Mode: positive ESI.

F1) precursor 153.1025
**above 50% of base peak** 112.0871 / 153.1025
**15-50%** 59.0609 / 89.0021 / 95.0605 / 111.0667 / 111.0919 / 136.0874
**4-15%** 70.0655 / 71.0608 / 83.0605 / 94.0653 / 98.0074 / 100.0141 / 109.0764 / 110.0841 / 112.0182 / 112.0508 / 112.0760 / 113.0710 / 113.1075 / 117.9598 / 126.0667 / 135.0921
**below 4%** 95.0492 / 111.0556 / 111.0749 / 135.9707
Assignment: Ion formula probably C8H13N2O+. Eluted at 444 s.

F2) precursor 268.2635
**above 50% of base peak** 268.2637 [C17H34NO+ (precursor)]
**15-50%** 57.0704 [C4H9+] / 60.0449 [C2H6NO+] / 69.0703 [C5H9+] / 83.0857 [C6H11+] / 90.9767 / 97.1013 [C7H13+] / 111.1171 [C8H15+] / 226.2532 [C15H32N+]
**4-15%** 55.0548 [C4H7+] / 71.0859 [C5H11+] / 73.0287 / 85.1014 [C6H13+] / 125.1329 [C9H17+] / 132.9876 / 139.1487 [C10H19+] / 158.9643 / 227.2568
**below 4%** 64.9778 / 70.0735 / 81.0700 [C6H9+] / 95.0856 / 98.1046 / 100.1123 / 109.1014 / 112.1204 / 209.2270 / 261.0261
Assignment: Ion formula probably C17H34NO+. Confidence 0.80. Eluted at 449 s.
Structure candidates for C17H33NO [M+H]+, most likely first: 37% N-[(E)-pentadec-2-enyl]acetamide, CCCCCCCCCCCCC=CCNC(C)=O; 63% something else

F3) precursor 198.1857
**above 50% of base peak** 74.0967 [C4H12N+] / 90.9767 / 198.1860 [C12H24NO+ (precursor)]
**15-50%** 60.0449 [C2H6NO+] / 69.0703 [C5H9+] / 83.0857 [C6H11+] / 91.0544 [C7H7+] / 97.1014 [C7H13+] / 100.0758 [C5H10NO+] / 156.1747 [C10H22N+] / 158.1541 [C9H20NO+]
**4-15%** 59.0609 / 64.9778 / 98.0601 [C5H8NO+] / 139.0870 / 139.1485 [C10H19+]
**below 4%** 55.0548 / 57.0704 / 61.9531 / 63.9168 / 70.0656 / 72.0447 / 97.0761 / 102.0915 / 122.0443 / 135.9910 / 145.1029 / 158.9644
Assignment: Ion formula probably C12H24NO+. Confidence 0.58. Eluted at 452 s.

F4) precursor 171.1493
**above 50% of base peak** 89.0710 [C3H9N2O+] / 171.1495 [C9H19N2O+ (precursor)]
**15-50%** 59.0609 [C2H7N2+] / 72.0447 [C3H6NO+]
**4-15%** 71.0607 [C3H7N2+] / 83.0856 [C6H11+] / 85.0762 [C4H9N2+] / 101.0712 [C4H9N2O+] / 112.0760 [C6H10NO+] / 113.0712 [C5H9N2O+] / 129.1025 [C6H13N2O+] / 130.0615
**below 4%** 55.0548 / 60.0449 [C2H6NO+] / 62.9822 / 70.0656 / 71.0858 / 74.0605 / 87.0917 / 88.0756 / 90.9767 / 100.1124 / 112.0872 / 113.0963 / 116.0708 / 130.1596 / 130.9832 / 132.1248
Assignment: Ion C9H19N2O+, likely [M+H]+ of C9H18N2O; structure open. Confidence 0.84. Eluted at 450 s.
Structure candidates for C9H18N2O [M+H]+, most likely first: 22% 3-Cyclohexyl-1,1-dimethylurea, CN(C)C(=O)NC1CCCCC1; 78% something else

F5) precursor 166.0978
**above 50% of base peak** 125.0826
**15-50%** 59.0608 [C2H7N2+] / 86.0602 [C4H8NO+] / 109.0763 [C6H9N2+] / 124.0873 [C6H10N3+] / 125.0902 / 126.0666 [C5H8N3O+] / 126.0779 / 126.0859 / 126.1029 / 150.0665 [C7H8N3O+]
**4-15%** 68.0498 [C4H6N+] / 83.0604 [C4H7N2+] / 84.0445 [C4H6NO+] / 84.0809 [C5H10N+] / 85.0762 [C4H9N2+] / 97.0761 [C5H9N2+] / 108.0810 [C7H10N+] / 109.0650 [C7H9O+] / 110.0603 [C6H8NO+] / 125.1077 / 126.0917 / 127.0505 / 127.0870 [C6H11N2O+] / 150.1028
**below 4%** 150.0857
Assignment: Ion C8H12N3O+, likely [M+H]+ of C8H11N3O; structure open. A better scan would help confirm this. Confidence 0.84. Eluted at 446 s.
Structure candidates for C8H11N3O [M+H]+, most likely first: 8% N-(2,5-dimethylpyrimidin-4-yl)acetamide, CC(=O)Nc1nc(C)ncc1C (in silico); 4% CC(=O)Nc1cnc(C)nc1C (in silico); 3% CC(=O)Nc1nc(C)cnc1C (in silico); 85% something else

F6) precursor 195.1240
**above 50% of base peak** 89.0599 / 136.0875 [C7H10N3+] / 195.1243 [C9H15N4O+ (precursor)]
**15-50%** 59.0609 [C2H7N2+] / 95.0605 [C5H7N2+] / 95.0856 [C7H11+] / 137.0714 [C7H9N2O+] / 137.1331 / 153.1139 [C7H13N4+] / 154.0982 [C7H12N3O+] / 178.0979 [C9H12N3O+]
**4-15%** 67.8900 / 70.0655 [C4H8N+] / 109.0763 [C6H9N2+] / 124.0875 [C6H10N3+] / 125.0715 [C6H9N2O+] / 125.0825 [C5H9N4+] / 133.0867 / 135.0921 [C8H11N2+] / 136.0514 [C6H6N3O+] / 150.1032 [C8H12N3+] / 153.0659 / 153.0773 [C6H9N4O+] / 153.1029 [C8H13N2O+] / 153.1388 / 154.0615 / 154.1034 / 155.0818
Assignment: Ion formula probably C9H15N4O+. Another ion of the same compound would help confirm this. Confidence 0.88. Eluted at 452 s.

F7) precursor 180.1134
**above 50% of base peak** 180.1136 [C9H14N3O+ (precursor)]
**15-50%** 116.9722 / 121.0764 [C7H9N2+] / 138.1031 [C7H12N3+] / 139.0871 [C7H11N2O+] / 139.0984 / 139.9883 / 164.0822 [C8H10N3O+]
**4-15%** 59.0608 [C2H7N2+] / 82.0289 [C4H4NO+] / 97.0761 [C5H9N2+] / 98.0602 [C5H8NO+] / 122.0602 [C7H8NO+] / 122.0717 [C6H8N3+] / 123.0807 [C8H11O+] / 125.0826 / 135.0921 [C8H11N2+] / 136.0875 [C7H10N3+] / 139.1234 / 140.0822 [C6H10N3O+] / 141.0663 / 162.1025 [C9H12N3+] / 163.0867 [C9H11N2O+] / 163.0977
**below 4%** 56.0500 [C3H6N+] / 122.0968 [C8H12N+] / 124.0874 [C6H10N3+] / 148.9620
Assignment: The ion is C9H14N3O+. A better scan would help confirm this. Confidence 0.97. Eluted at 446 s.

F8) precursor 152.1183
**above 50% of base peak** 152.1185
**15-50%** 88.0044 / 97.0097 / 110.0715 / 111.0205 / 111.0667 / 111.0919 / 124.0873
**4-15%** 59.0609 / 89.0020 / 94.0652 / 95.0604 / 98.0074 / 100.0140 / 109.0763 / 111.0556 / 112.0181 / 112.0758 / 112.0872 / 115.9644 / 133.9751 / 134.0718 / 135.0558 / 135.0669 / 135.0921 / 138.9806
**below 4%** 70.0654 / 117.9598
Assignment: Ion formula probably C8H14N3+. Eluted at 448 s.

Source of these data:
Organism or sample type: Mus musculus
Acquired on: Q Exactive
Study design: Plasma from mice raised for 10 weeks under normal oxygen, intermittent hypoxia or intermittent hypercapnia, as a model of obstructive sleep apnea.
Sample: material: blood plasma; time: 10 weeks
Data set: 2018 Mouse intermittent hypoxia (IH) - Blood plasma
